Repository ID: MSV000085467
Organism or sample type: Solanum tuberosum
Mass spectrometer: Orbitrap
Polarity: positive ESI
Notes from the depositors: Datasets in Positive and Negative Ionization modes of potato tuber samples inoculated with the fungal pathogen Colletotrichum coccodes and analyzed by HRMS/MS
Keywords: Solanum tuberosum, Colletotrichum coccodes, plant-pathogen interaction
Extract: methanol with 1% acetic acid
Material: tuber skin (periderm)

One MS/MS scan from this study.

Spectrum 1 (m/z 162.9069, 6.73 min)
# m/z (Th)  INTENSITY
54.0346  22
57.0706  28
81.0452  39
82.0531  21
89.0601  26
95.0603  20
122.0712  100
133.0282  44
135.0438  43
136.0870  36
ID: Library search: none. No confident formula.
